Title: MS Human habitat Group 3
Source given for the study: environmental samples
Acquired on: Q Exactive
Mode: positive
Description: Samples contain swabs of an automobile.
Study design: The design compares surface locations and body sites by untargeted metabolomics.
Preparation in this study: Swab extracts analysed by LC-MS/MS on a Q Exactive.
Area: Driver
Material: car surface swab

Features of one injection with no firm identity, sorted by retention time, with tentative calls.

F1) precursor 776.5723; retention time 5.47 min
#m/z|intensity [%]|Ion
85.1017|17|C6H13+
87.0446|14|C4H7O2+
89.0603|100|C4H9O2+
90.0636|5|
97.1017|4|C7H13+
117.0913|10|C6H13O2+
131.0704|4|C6H11O3+
133.0860|54|
134.0893|4|
177.1121|18|C8H17O4+
221.1380|4|
257.2473|6|C16H33O2+
301.2734|4|
ID: Ion formula probably C38H82NO14+. Class: Organooxygen compounds. Confidence 0.50.
Possible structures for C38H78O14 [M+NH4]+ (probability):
- CCCCCCCCCCCCOCCOCCOCCOCCOCCOCCOCCOCCOCCOCCOCCOCCOCCO, p=0.42
- something else, p=0.58

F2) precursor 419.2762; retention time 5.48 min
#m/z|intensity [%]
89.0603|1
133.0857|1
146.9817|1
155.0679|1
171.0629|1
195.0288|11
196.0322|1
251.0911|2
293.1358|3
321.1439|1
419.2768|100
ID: Composition C23H40NaO5+; not identified further. Another ion of the same compound would help confirm this.

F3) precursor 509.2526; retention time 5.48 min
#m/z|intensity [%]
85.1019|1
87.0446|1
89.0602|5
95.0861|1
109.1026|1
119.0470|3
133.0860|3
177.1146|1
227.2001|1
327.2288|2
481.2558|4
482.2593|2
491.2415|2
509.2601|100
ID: Precursor loses H2O to 491.2415. By mass alone: 95.0861 C7H11+, 89.0602 C4H9O2+, 87.0446 C4H7O2+, 85.1019 C6H13+. Commonly read as 89.0602 (polyethylene glycol unit), though other structures fit. No formula scored well. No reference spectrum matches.

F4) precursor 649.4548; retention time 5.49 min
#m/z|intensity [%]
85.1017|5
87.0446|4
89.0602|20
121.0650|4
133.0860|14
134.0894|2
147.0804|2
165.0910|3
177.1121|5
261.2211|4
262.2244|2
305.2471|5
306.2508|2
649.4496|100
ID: By mass alone: 121.0650 C8H9O+, 89.0602 C4H9O2+, 87.0446 C4H7O2+, 85.1017 C6H13+. Commonly read as 89.0602 (polyethylene glycol unit), though other structures fit. Formula candidates: C33H66N2O8P+ 0.36. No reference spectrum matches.

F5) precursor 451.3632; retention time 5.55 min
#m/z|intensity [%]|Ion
85.1017|18|C6H13+
87.0446|4|C4H7O2+
89.0603|100|
90.0636|4|
95.0860|5|C7H11+
97.1016|4|
133.0860|47|
145.1011|5|C11H13+
177.1121|11|
195.0288|58|
201.1637|6|C15H21+
203.1794|5|C15H23+
251.0912|11|
283.1753|5|C12H27O7+
ID: Tentatively Hexaethylene glycol monododecyl ether, CCCCCCCCCCCCOCCOCCOCCOCCOCCOCCO or a related isomer (C24H50O7, [M+H]+). Confidence 0.53.
Possible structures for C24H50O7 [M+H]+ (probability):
- Hexaethylene glycol monododecyl ether, CCCCCCCCCCCCOCCOCCOCCOCCOCCOCCO, p=0.53
- something else, p=0.47

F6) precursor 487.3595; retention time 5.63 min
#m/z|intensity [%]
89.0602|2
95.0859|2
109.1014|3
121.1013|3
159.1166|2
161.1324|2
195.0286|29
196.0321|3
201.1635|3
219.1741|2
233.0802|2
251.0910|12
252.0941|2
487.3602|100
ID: Ion formula probably C25H52NaO7+. Another ion of the same compound would help confirm this.

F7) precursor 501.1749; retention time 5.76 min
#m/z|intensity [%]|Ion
195.0286|100|C9H7O5+
196.0319|11|
251.0910|18|C13H15O5+
ID: Ion formula probably C26H29O10+. Confidence 0.53.
Possible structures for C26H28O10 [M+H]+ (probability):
- sideroxylonal A, CC(C)CC1c2c(O)c(C=O)c(O)c(C=O)c2OC(c2c(O)c(C=O)c(O)c(C=O)c2O)C1C(C)C, p=0.13
- something else, p=0.87

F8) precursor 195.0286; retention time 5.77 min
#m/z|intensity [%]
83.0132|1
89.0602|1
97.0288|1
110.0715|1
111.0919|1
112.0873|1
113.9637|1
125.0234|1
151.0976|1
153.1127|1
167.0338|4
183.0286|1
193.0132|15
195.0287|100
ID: Precursor loses CO to 167.0338. Formula candidates: C9H7O5+ 0.88. If right, neutral C9H6O5, [M+H]+. If C9H7O5+: assigned ions: 167.0338 C8H7O4+, 125.0234 C6H5O3+, 97.0288 C5H5O2+, 83.0132 C4H3O2+. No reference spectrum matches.

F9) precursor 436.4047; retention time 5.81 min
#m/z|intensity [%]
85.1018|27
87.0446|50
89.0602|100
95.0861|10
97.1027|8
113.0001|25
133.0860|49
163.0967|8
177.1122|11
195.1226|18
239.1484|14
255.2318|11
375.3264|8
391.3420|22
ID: By mass alone: 163.0967 C7H15O4+, 95.0861 C7H11+, 89.0602 C4H9O2+, 87.0446 C4H7O2+, 85.1018 C6H13+. Commonly read as 89.0602 (polyethylene glycol unit), though other structures fit. No formula scored well. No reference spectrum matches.

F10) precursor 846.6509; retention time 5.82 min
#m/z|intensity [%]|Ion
85.1017|17|C6H13+
87.0446|10|C4H7O2+
89.0602|44|C4H9O2+
97.1016|7|C7H13+
101.0965|11|C6H13O+
115.1120|67|C7H15O+
117.0912|55|C6H13O2+
133.0860|13|
173.1536|100|C10H21O2+
174.1570|11|
175.1327|9|C9H19O3+
231.1954|12|C13H27O3+
283.2631|7|C18H35O2+
447.3463|8|C28H47O4+
ID: Ion C43H92NO14+, likely [M+NH4]+ of C43H88O14; structure open. Confidence 0.76.
Possible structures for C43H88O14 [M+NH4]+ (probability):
- CCCCOC(C)COC(C)COC(C)COC(C)COC(C)COC(C)COC(C)COC(C)COC(C)COC(C)COC(C)COC(C)COC(C)CO, p=0.05
- CCCCOCC(C)OCC(C)OCC(C)OCC(C)OCC(C)OCC(C)OCC(C)OCC(C)OCC(C)OCC(C)OCC(C)OCC(C)OCC(C)O (in silico), p=0.04
- CCCCOCCCOCCCOCCCOCCCOCCCOCCCOCCCOCCCOCCCOCCCOCCCOCCCOCCCO, p=0.03
- something else, p=0.88

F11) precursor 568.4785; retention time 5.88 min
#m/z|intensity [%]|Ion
85.1017|78|C6H13+
87.0446|11|C4H7O2+
89.0602|100|
97.1016|21|C7H13+
99.1172|16|C7H15+
111.1171|18|C8H15+
113.1327|11|C8H17+
117.0912|20|C6H13O2+
131.1067|10|C7H15O2+
133.0860|15|
169.1950|13|C12H25+
175.1328|13|C9H19O3+
213.2211|14|C14H29O+
301.2734|34|C18H37O3+
ID: Tentatively CCCCCCCCCCCCOCC(C)OCC(C)OCC(C)OCC(C)OCCOCCOCCO or a related isomer (C30H62O8, [M+NH4]+). Class: Organooxygen compounds. Confidence 0.52.

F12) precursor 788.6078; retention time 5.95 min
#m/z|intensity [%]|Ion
83.0860|5|C6H11+
85.1017|19|C6H13+
87.0445|12|C4H7O2+
89.0602|100|C4H9O2+
90.0634|4|
97.1016|7|C7H13+
111.1172|4|
117.0913|14|C6H13O2+
131.0704|4|
133.0859|51|
134.0894|4|
177.1120|17|C8H17O4+
313.3096|4|
788.6124|4|precursor
ID: Tentatively CCCCCCCCCCCCCCCCOCCOCCOCCOCCOCCOCCOCCOCCOCCOCCOCCOCCO or a related isomer (C40H82O13, [M+NH4]+). Class: Organooxygen compounds. Confidence 0.52.
Possible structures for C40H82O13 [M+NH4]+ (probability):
- CCCCCCCCCCCCCCCCOCCOCCOCCOCCOCCOCCOCCOCCOCCOCCOCCOCCO, p=0.38
- CCCCCCCCC(CCCCCC)COCCOCCOCCOCCOCCOCCOCCOCCOCCOCCOCCOCCO, p=0.05
- CCCCCCCCCCCCC(CC)COCCOCCOCCOCCOCCOCCOCCOCCOCCOCCOCCOCCO, p=0.04
- something else, p=0.53

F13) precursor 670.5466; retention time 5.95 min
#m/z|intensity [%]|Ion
85.1017|47|C6H13+
87.0446|12|C4H7O2+
89.0602|100|
97.1016|12|C7H13+
99.1173|8|C7H15+
111.1171|8|C8H15+
113.1327|6|C8H17+
117.0912|21|C6H13O2+
131.1067|12|C7H15O2+
133.0860|19|
177.1121|11|
183.2107|8|C13H27+
257.2472|13|C16H33O2+
315.2890|9|C19H39O3+
ID: Tentatively CCCCCCCCCCCCCCOCC(C)OCC(C)OCC(C)OCCOCCOCCOCCOCCOCCO or a related isomer (C35H72O10, [M+NH4]+). Class: Organooxygen compounds. Confidence 0.51.

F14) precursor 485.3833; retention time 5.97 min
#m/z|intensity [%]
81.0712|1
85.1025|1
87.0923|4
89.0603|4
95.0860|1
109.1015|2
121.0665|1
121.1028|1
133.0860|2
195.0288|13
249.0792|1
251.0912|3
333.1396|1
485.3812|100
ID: Ion formula probably C26H54NaO6+. Another ion of the same compound would help confirm this.

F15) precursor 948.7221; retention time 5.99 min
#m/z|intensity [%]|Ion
83.0861|8|C6H11+
85.1017|38|C6H13+
87.0446|26|C4H7O2+
89.0602|100|C4H9O2+
97.1017|10|C7H13+
99.1183|6|
111.1172|7|C8H15+
117.0912|42|C6H13O2+
133.0877|37|
161.1171|7|C8H17O3+
177.1121|14|C8H17O4+
285.2792|7|C18H37O2+
447.3488|7|C28H47O4+
853.5853|19|
ID: Ion C48H102NO16+, likely [M+NH4]+ of C48H98O16; structure open. Confidence 0.86.
Possible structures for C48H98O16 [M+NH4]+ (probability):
- CCCCCCCCCCCCCCCCCCOCCOCCOCCOCCOCCOCCOCCOCCOCCOCCOCCOCCOCCOCCOCCO, p=0.48
- something else, p=0.52

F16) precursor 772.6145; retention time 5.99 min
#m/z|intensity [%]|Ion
85.1017|54|C6H13+
87.0446|17|C4H7O2+
89.0602|100|C4H9O2+
97.1016|13|C7H13+
99.1172|9|C7H15+
111.1171|9|C8H15+
117.0912|36|C6H13O2+
131.1067|8|C7H15O2+
133.0860|24|
175.1329|10|C9H19O3+
177.1121|13|C8H17O4+
257.2473|8|C16H33O2+
301.2734|12|C18H37O3+
677.4802|10|
ID: Tentatively CCCCCCCCCCCCCCCCCCOCCOCCOCCOCCOCCOCCOCCOCCOCCOCCOCCO or a related isomer (C40H82O12, [M+NH4]+). Class: Organooxygen compounds. Confidence 0.52.

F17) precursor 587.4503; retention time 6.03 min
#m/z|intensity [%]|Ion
85.0775|1|
85.1026|1|
87.0446|2|C4H7O2+
89.0602|3|
103.0881|1|
109.1027|1|
133.0861|1|
587.4493|100|precursor
ID: Ion formula probably C31H64NaO8+. Another ion of the same compound would help confirm this. Confidence 0.75.

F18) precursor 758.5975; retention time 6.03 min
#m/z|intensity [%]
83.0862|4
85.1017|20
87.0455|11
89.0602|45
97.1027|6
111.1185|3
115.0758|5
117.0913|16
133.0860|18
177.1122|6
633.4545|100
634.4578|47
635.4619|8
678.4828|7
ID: Composition C39H84NO12+; not identified further. Some main peaks are unassigned, so the spectrum may be mixed.

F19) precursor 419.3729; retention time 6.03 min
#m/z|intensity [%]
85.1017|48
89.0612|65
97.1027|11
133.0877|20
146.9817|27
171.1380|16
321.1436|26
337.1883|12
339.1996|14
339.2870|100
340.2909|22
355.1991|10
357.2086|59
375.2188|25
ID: Composition C24H51O5+; not identified further. Another ion of the same compound would help confirm this.

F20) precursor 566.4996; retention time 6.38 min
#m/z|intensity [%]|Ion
83.0870|10|
85.1018|65|C6H13+
87.0446|15|C4H7O2+
87.0817|13|
89.0602|100|
97.1016|19|C7H13+
99.1185|11|
103.0770|13|
111.1172|18|C8H15+
117.0927|23|
131.1084|14|
133.0877|10|
299.2939|25|C19H39O2+
357.3361|18|
ID: Tentatively CCCCCCCCCCCCCCCOCC(C)OCC(C)OCC(C)OCC(C)OCCOCCO or a related isomer (C31H64O7, [M+NH4]+). Confidence 0.50.
Possible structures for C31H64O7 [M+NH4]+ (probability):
- CCCCCCCCCCCCCCCOCC(C)OCC(C)OCC(C)OCC(C)OCCOCCO, p=0.21
- something else, p=0.79

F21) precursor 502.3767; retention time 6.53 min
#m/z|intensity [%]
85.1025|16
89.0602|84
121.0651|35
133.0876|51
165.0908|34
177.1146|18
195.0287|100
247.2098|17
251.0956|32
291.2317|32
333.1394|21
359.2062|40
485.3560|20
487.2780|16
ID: By mass alone: 121.0651 C8H9O+, 89.0602 C4H9O2+. Commonly read as 89.0602 (polyethylene glycol unit), though other structures fit. No formula scored well. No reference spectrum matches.

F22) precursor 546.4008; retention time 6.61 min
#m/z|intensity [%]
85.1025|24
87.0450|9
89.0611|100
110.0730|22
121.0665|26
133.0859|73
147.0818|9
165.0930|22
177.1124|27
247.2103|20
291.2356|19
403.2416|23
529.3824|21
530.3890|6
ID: Composition C29H56NO8+; not identified further. A better scan would help confirm this.

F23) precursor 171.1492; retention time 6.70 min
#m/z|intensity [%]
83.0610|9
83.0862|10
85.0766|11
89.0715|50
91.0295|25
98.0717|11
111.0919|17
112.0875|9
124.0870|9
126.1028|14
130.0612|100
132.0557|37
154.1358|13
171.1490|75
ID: Ion formula probably C9H19N2O+. This spectrum alone may not be enough to confirm it.

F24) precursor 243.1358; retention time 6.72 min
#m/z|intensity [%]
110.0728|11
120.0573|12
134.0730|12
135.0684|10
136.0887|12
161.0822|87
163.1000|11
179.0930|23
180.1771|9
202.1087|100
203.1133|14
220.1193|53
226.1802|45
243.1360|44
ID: Composition C12H15N6+; not identified further. Another ion of the same compound would help confirm this.

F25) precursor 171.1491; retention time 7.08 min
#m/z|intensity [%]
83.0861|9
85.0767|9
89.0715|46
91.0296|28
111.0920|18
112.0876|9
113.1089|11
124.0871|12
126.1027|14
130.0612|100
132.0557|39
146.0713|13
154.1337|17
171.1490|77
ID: Ion formula probably C9H19N2O+. This spectrum alone may not be enough to confirm it.

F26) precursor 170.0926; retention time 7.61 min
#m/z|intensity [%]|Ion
83.0609|42|C4H7N2+ (loss of C3H5NO2)
85.0766|20|C4H9N2+ (loss of C3H3NO2)
89.0715|67|C3H9N2O+ (loss of C4H3NO)
97.0765|20|C5H9N2+ (loss of C2H3NO2)
98.0717|43|C4H8N3+ (loss of C3H4O2)
110.0718|26|C5H8N3+ (loss of C2H4O2)
111.0920|67|C6H11N2+ (loss of CHNO2)
112.0885|20|
113.1077|23|
124.0872|100|C6H10N3+ (loss of CH2O2)
126.1029|22|C6H12N3+ (loss of CO2)
130.0612|76|C4H8N3O2+ (loss of C3H4)
154.1339|33|
170.0954|15|
ID: Ion C7H12N3O2+, likely [M+H]+ of C7H11N3O2; structure open. Confidence 0.82.

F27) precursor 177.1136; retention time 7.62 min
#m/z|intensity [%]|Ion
82.0531|18|
94.0531|13|C5H6N2+•
95.0609|43|C5H7N2+ (loss of C4H6N2)
109.0766|11|C6H9N2+ (loss of C3H4N2)
110.0716|38|C5H8N3+ (loss of C4H5N)
120.0559|10|C6H6N3+ (loss of C3H7N)
122.0715|12|C6H8N3+ (loss of C3H5N)
134.0714|36|C7H8N3+ (loss of C2H5N)
135.0667|10|C6H7N4+ (loss of C3H6)
135.0790|50|C7H9N3+•
136.0874|62|C7H10N3+ (loss of C2H3N)
137.0822|100|C6H9N4+ (loss of C3H4)
161.0820|17|C8H9N4+ (loss of CH4)
177.1134|58|precursor
ID: Composition C9H13N4+; not identified further. A better scan would help confirm this. Confidence 0.97.

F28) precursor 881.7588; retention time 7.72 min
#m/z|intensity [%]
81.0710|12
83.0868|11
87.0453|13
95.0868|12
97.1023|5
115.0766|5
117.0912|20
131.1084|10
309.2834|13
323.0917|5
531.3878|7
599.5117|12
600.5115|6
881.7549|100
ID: Ion formula probably C55H102NaO6+. Another ion of the same compound would help confirm this.

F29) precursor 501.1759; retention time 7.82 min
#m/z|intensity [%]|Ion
90.9771|8|
195.0289|100|C9H7O5+
196.0321|10|
251.0917|18|C13H15O5+
ID: Ion formula probably C26H29O10+. Confidence 0.53.
Possible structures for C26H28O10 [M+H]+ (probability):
- sideroxylonal A, CC(C)CC1c2c(O)c(C=O)c(O)c(C=O)c2OC(c2c(O)c(C=O)c(O)c(C=O)c2O)C1C(C)C, p=0.13
- something else, p=0.87
